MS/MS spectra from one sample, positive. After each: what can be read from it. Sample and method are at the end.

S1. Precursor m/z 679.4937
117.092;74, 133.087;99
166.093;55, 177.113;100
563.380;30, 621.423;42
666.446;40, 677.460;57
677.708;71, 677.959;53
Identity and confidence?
Formula: undetermined. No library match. Retention time: 29.2 min.

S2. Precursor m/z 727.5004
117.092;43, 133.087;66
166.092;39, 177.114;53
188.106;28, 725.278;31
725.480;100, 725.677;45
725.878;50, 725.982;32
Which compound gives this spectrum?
Formula: undetermined. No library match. Retention time: 29.3 min.

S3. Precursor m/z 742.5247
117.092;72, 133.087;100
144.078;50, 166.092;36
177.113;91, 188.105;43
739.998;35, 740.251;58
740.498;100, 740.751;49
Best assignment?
Formula: undetermined. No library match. Retention time: 29.4 min.

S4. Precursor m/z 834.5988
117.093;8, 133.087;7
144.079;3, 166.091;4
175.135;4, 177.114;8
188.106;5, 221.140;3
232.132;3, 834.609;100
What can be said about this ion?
Formula: undetermined. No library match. Retention time: 29.5 min.

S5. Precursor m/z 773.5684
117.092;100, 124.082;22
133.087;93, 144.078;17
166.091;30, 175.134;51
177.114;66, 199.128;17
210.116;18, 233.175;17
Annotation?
Ion C39H81O14+, likely [M+H]+ of C39H80O14; structure open. (p = 0.79). Retention time: 30.0 min.
Fragment ions: 117.092 C6H13O2+

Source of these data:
Source: Nostoc calcicola
Instrument: impact
Sample: fraction: BB5
Project: Fractionation of strain 142 and 5
